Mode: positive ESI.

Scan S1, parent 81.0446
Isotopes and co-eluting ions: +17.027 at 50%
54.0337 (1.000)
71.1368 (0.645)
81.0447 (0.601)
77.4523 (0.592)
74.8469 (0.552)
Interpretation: Ion formula C4H5N2+; adduct and structure open. A better scan would help confirm this. Retention time: 330 s. CE 35.

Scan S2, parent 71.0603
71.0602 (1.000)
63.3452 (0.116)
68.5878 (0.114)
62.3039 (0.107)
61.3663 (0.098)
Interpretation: Ion formula C3H7N2+; adduct and structure open. Possibly formed in the source. Retention time: 356 s. CE 35.

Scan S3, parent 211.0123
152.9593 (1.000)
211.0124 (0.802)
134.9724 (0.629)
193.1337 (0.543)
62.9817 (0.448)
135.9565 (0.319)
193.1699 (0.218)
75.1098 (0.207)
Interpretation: Reads as inorganic or metal-containing ion. The spectrum may be mixed. Retention time: 371 s. CE 35.

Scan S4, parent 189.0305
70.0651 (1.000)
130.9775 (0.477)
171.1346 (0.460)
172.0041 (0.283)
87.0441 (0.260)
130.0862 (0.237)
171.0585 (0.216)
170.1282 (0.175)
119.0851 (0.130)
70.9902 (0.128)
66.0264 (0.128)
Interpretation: Low-mass fragments fit 87.0441 C4H7O2+. The spectrum may be mixed. Retention time: 371 s. CE 35.

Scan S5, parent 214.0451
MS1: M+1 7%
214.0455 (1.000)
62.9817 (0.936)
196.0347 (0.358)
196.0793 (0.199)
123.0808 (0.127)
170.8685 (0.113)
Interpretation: Mass differences fit H2O to 196.0347. Retention time: 382 s. CE 35.

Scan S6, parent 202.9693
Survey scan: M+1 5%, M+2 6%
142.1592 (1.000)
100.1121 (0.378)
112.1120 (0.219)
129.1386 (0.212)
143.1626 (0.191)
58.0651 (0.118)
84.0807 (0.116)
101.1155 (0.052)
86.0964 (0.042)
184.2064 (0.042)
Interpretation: Unassigned. Retention time: 390 s. CE 35.

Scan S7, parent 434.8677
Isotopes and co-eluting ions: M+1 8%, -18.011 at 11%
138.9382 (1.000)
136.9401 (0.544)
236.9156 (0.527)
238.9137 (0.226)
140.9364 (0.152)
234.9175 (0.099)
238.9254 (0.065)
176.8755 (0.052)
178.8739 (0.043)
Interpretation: Reads as inorganic or metal-containing ion. Retention time: 394 s. CE 35.

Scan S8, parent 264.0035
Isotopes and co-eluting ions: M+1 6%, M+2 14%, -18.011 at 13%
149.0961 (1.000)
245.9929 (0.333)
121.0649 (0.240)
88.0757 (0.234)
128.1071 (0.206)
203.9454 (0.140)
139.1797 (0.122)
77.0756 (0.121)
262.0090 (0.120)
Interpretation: Mass differences fit H2O to 245.9929. Retention time: 398 s. CE 35.

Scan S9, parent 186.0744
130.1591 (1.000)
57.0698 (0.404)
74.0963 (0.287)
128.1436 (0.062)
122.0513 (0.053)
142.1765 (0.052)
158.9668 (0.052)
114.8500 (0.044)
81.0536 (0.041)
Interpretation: Low-mass fragments fit 74.0963 C4H12N+, 57.0698 C4H9+. The spectrum may be mixed. Retention time: 405 s. CE 35.

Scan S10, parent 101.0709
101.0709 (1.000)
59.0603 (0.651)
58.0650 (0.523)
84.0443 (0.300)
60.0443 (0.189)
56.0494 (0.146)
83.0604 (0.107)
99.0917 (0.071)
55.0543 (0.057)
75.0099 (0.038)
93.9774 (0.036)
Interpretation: Ion C4H9N2O+, likely [M+H]+ of C4H8N2O; structure open. The spectrum may be mixed. Retention time: 407 s. CE 35.
Annotated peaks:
m/z 56.0494 C3H6N+ loss of CH3NO
m/z 58.0650 C3H8N+ loss of HNCO
m/z 59.0603 C2H7N2+ loss of C2H2O
m/z 60.0443 C2H6NO+ loss of C2H3N
m/z 83.0604 C4H7N2+ loss of H2O
m/z 84.0443 C4H6NO+ loss of NH3
m/z 101.0709 precursor

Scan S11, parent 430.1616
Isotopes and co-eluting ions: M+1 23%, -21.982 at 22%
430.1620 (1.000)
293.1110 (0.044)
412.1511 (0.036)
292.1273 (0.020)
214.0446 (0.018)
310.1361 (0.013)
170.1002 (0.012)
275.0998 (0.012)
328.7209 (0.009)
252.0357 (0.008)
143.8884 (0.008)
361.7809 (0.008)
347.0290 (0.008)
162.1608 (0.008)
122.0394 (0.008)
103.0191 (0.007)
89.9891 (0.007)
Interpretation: Mass differences fit H2O to 412.1511. Ranked ion formulas (unconfirmed): C16H29N3NaO7S+ (score 0.32, explains 59%). Retention time: 408 s. CE 35.

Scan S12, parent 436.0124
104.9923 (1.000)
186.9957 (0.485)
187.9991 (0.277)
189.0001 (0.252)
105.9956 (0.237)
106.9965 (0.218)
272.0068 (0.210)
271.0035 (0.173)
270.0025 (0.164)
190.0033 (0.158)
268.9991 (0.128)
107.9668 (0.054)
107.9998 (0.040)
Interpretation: Ranked ion formulas (unconfirmed): C13H16N3O8P2S+ (score 0.11, explains 89%). Retention time: 419 s. CE 35.

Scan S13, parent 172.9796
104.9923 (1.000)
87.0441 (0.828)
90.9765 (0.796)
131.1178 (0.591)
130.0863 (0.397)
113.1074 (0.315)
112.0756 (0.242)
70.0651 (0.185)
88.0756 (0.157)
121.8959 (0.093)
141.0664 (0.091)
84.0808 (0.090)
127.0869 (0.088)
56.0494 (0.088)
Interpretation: Not annotated. Retention time: 421 s. CE 35.

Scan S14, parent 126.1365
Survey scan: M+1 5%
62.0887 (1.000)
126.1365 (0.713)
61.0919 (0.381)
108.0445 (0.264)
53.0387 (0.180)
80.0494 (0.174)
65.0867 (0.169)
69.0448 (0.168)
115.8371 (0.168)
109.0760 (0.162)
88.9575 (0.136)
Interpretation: Not annotated. Retention time: 431 s. CE 35.

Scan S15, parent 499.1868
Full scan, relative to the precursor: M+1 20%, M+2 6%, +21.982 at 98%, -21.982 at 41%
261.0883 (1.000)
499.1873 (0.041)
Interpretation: Best ion formula, uncertain: C16H36N4NaO8S2+. Retention time: 440 s. CE 35.

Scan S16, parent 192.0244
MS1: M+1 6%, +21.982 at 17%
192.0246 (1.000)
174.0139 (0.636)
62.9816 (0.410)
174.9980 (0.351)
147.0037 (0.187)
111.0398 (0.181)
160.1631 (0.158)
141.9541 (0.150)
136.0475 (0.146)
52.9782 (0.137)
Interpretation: Mass differences fit NH3 to 174.9980, H2O to 174.0139, CH3NO to 147.0037, C5H7NO3 to 62.9816. Retention time: 524 s. CE 35.

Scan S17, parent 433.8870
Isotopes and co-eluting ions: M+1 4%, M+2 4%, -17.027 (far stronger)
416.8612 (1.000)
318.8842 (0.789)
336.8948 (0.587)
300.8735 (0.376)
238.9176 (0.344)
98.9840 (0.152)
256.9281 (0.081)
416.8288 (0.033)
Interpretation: Reads as inorganic or metal-containing ion. Retention time: 529 s. CE 35.

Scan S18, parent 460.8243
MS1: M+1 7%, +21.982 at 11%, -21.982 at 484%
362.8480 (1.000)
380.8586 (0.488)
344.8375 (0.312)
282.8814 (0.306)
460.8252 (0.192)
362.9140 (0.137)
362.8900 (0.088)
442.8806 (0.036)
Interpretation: Reads as inorganic or metal-containing ion. Retention time: 530 s. CE 35.

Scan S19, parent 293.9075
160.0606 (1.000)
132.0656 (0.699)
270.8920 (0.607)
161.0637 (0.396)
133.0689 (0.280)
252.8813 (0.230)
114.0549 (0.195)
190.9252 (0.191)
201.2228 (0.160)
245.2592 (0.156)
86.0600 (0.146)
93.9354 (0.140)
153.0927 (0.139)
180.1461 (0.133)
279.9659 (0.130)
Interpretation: Low-mass fragments fit 86.0600 C4H8NO+. Retention time: 538 s. CE 35.

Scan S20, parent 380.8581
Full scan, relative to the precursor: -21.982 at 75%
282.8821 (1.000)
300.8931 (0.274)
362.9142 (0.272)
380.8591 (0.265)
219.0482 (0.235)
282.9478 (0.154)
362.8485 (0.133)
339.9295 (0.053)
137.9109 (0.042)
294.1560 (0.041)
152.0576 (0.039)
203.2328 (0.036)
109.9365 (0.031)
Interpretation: Reads as inorganic or metal-containing ion. Retention time: 538 s. CE 35.

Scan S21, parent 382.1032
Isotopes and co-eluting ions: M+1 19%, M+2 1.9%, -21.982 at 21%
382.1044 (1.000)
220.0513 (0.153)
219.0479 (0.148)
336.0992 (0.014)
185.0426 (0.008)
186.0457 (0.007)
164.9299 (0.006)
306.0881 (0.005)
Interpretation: Ion formula C12H22NaO12+; adduct and structure open. The selected precursor is its M+1 isotope peak. Retention time: 542 s. CE 35.

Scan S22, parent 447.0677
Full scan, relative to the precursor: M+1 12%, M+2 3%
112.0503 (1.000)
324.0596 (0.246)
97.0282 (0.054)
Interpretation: [M+H]+ of C11H20N4O11P2; probably Cdp-ethanolamine, NCCOP(=O)(O)OP(=O)(O)OCC1OC(n2ccc(N)nc2=O)C(O)C1O or a near isomer. Likely class: Pyrimidine nucleotides. Retention time: 551 s. CE 35.
Annotated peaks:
m/z 97.0282 C5H5O2+
m/z 112.0503 C4H6N3O+
m/z 324.0596 C9H15N3O8P+
Chance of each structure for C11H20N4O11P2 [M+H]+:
Cdp-ethanolamine, NCCOP(=O)(O)OP(=O)(O)OCC1OC(n2ccc(N)nc2=O)C(O)C1O 0.49
NCCOP(=O)(OCC1OC(n2ccc(N)nc2=O)C(O)C1O)OP(=O)(O)O 0.04
something else 0.47

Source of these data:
Source: Homo sapiens
MS platform: Thermo Orbitrap Fusion Lumos Tribrid
Run details: material: pre-infusion CD19 CAR-T cells; method: HILIC positive mode; clinical group: leukemia; outcome: Short term responders; sample source: CAR-T cells
Title: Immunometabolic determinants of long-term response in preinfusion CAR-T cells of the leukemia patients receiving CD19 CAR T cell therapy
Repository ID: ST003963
